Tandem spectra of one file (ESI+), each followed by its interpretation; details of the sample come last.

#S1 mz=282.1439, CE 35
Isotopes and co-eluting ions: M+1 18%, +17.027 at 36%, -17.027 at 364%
68.0788|45; 70.0648|999 [C4H8N+]; 99.1022|54; 134.0957|66 [C9H12N+]; 168.8377|40; 183.0757|227 [C8H11N2O3+ (loss of C5H9NO)]
Which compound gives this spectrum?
Best ion formula, uncertain: C13H20N3O4+. (p = 0.78). tR 3.5 min.

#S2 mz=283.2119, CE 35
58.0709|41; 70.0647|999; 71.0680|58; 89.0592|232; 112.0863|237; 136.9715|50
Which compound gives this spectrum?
Tentative formulas, best first: C14H27N4O2+ (75% of fragment height). If C14H27N4O2+: assigned ions: 112.0863 C5H10N3+, 70.0647 C4H8N+. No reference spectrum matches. The spectrum may be mixed. tR 3.5 min.

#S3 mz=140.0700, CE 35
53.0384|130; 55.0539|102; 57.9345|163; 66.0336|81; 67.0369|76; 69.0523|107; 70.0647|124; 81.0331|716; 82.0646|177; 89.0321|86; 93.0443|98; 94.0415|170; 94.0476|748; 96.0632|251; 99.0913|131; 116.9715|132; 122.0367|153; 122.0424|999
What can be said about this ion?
Best ion formula, uncertain: C7H10NO2+. The spectrum may be mixed. tR 3.5 min.

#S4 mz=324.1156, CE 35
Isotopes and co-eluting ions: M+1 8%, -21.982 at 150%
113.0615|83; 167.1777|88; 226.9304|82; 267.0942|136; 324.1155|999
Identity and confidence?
[M+Na]+ of C12H19N3O6; a weak lead is Glypromate, NCC(=O)N1CCCC1C(=O)NC(CCC(=O)O)C(=O)O or something close to it. tR 3.5 min.

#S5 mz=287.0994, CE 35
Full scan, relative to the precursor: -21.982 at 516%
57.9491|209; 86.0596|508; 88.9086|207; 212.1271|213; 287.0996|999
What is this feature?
Best ion formula, uncertain: C13H16N2NaO4+. tR 3.5 min.

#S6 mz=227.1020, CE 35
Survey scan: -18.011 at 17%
53.0483|98; 55.0540|168 [C4H7+]; 70.0648|156 [C4H8N+]; 100.1116|231; 108.0329|109; 110.8777|107; 112.0752|209 [C6H10NO+]; 128.0700|999 [C6H10NO2+ (loss of C4H5NO2)]
What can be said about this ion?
Likely formula C10H14N2O4 ([M+H]+, ion C10H15N2O4+). (p = 0.73). tR 3.5 min.

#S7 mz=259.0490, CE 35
74.0232|179 [C2H4NO2+]; 99.9153|47; 125.0035|88; 126.0115|999 [C4H4N3S+]; 259.0486|94 [C8H11N4O4S+ precursor]
Annotation?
Likely formula C8H10N4O4S ([M+H]+, ion C8H11N4O4S+). This scan alone may not settle the call. (p = 0.87). tR 3.5 min.
Possible structures for C8H10N4O4S [M+H]+ (probability): CON=C(C(=O)NCC(=O)O)c1csc(N)n1 (in silico) (0.16); Nc1nc(C(C=O)=NOCC(N)C(=O)O)cs1 (0.03); something else (0.81)

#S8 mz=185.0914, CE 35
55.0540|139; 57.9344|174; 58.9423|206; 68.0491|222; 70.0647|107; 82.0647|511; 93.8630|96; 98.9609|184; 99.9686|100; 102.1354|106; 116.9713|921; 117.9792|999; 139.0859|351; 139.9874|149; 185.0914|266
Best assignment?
Best ion formula, uncertain: C8H13N2O3+. Some main peaks are unassigned, so the spectrum may be mixed. The spectrum may be mixed. tR 3.6 min.

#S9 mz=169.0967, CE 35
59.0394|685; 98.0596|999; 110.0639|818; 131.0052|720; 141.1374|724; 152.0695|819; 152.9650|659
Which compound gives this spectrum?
Ion formula C8H13N2O2+; adduct and structure open. Some main peaks are unassigned, so the spectrum may be mixed. The spectrum may be mixed. tR 3.6 min.

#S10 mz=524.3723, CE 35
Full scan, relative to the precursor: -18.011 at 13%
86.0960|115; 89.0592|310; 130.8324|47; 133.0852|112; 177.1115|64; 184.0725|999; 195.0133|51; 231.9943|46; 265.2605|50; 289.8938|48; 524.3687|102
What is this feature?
No confident formula. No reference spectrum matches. tR 3.6 min.

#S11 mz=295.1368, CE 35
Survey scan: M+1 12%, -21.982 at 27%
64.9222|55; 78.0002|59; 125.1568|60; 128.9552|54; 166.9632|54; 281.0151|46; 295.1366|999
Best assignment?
Ion formula C11H20N4NaO4+; adduct and structure open. This ion alone may not settle the call. tR 3.6 min.

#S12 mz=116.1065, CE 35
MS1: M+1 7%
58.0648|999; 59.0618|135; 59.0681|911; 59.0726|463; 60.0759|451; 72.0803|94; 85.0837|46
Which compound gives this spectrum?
Ion formula C6H14NO+; adduct and structure open. This scan alone may not settle the call. Some main peaks are unassigned, so the spectrum may be mixed. tR 3.6 min.

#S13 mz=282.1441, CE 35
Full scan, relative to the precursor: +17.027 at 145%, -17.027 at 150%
60.0690|110; 70.0647|999 [C4H8N+]; 133.0832|126; 139.0858|240 [C7H11N2O+]; 207.1927|116; 211.1069|165 [C10H15N2O3+ (loss of C3H5NO)]
Identity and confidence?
Best ion formula, uncertain: C13H20N3O4+. (p = 0.76). tR 3.6 min.

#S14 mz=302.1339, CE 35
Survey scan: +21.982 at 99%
82.9636|96; 116.1302|98; 128.0700|999 [C6H10NO2+]; 156.0645|129 [C7H10NO3+]; 222.2026|98; 236.0299|97; 270.8385|106
What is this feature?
Best ion formula, uncertain: C12H20N3O6+. (p = 0.51). tR 3.6 min.

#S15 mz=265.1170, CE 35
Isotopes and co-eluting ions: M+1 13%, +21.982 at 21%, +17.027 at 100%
65.9658|128; 84.0440|416 [C4H6NO+]; 91.0537|267 [C7H7+ benzyl/tropylium]; 123.1610|118; 130.0493|999 [C5H8NO3+ from *C(CCC(N)=O)C(=O)O]; 136.9665|123; 138.0633|120; 139.9840|124 [C4N2O4+•]; 176.0466|127 [C10H8O3+•]; 222.8698|146
What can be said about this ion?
Likely Phenylacetylglutamine, NC(=O)CCC(NC(=O)Cc1ccccc1)C(=O)O (C13H16N2O4, [M+H]+). (p = 0.70). tR 3.6 min.
Possible structures for C13H16N2O4 [M+H]+ (probability): Phenylacetylglutamine, NC(=O)CCC(NC(=O)Cc1ccccc1)C(=O)O (0.70); something else (0.30)

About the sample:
Organism: Homo sapiens
Mass spectrometer: Obitrap ID-X Tribrid
Sample metadata: method: HILIC, positive ESI, metabolomics; clinical group: deceased body donor; decomposition stage: Fresh; time: 2-10 days (fresh, pre-placement); material: tibial bone
Title: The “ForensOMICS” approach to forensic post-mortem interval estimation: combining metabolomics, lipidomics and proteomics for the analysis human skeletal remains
